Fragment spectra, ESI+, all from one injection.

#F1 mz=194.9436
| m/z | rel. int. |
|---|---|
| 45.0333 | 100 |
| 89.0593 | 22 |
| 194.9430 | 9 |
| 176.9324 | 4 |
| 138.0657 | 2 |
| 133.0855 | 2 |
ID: Tentative formulas, best first: C6H5Cl2OS+ 0.12. The spectrum may be mixed. Observed at 265 s. Collision energy 35.

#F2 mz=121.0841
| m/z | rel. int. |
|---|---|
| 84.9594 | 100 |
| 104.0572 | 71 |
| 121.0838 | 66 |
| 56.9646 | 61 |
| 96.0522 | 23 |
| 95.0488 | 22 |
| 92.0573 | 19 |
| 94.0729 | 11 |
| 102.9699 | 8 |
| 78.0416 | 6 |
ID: Ion formula C8H10N+; adduct and structure open. What was isolated is the M+1 isotope of that ion. Observed at 265 s. Collision energy 35.

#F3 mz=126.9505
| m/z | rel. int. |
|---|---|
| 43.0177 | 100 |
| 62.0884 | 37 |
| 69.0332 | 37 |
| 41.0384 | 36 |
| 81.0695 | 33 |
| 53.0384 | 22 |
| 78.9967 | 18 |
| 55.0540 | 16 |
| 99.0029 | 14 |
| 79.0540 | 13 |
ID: No confident match or formula. Observed at 265 s. Collision energy 35.

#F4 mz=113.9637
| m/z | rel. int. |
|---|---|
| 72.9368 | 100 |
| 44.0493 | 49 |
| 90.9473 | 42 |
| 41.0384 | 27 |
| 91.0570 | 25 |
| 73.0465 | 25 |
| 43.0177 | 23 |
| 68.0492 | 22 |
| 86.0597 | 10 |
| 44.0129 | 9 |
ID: No annotation. Observed at 265 s. Collision energy 35.

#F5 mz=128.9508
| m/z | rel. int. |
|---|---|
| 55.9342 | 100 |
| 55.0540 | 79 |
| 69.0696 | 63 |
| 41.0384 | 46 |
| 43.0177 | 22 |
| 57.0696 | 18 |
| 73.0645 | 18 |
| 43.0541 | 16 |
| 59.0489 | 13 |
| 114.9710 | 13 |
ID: Unknown. Observed at 265 s. Collision energy 35.

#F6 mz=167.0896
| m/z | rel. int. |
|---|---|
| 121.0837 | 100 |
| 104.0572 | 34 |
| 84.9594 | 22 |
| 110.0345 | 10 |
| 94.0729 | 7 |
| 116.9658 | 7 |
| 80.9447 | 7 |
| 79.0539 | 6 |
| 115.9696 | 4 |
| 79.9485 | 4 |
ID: Ion formula C9H12NO2+; adduct and structure open. What was isolated is the M+1 isotope of that ion. Observed at 264 s. Collision energy 35.

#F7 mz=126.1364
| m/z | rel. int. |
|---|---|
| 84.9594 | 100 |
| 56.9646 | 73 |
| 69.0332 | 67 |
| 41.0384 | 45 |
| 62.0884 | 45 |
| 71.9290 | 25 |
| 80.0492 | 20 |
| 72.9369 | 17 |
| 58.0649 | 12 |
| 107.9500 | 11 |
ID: Unknown. The spectrum may be mixed. Observed at 265 s. Collision energy 35.

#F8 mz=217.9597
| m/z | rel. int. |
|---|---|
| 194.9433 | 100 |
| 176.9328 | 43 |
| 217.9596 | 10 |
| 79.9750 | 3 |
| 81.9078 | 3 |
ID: Likely salt cluster ion: C4H7NO3NaK2+. (p = 0.97). Observed at 265 s. Collision energy 35.

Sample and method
Species: Homo sapiens
MS platform: Thermo Orbitrap Fusion Lumos Tribrid
Study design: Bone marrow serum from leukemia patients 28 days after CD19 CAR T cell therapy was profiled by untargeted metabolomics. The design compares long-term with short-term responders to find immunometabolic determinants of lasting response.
This injection: time: day 28 after CAR T infusion; treatment: CD19 CAR T cell therapy; clinical group: leukemia, short-term responder to CD19 CAR T therapy; method: reversed-phase positive; material: bone marrow serum
Dataset: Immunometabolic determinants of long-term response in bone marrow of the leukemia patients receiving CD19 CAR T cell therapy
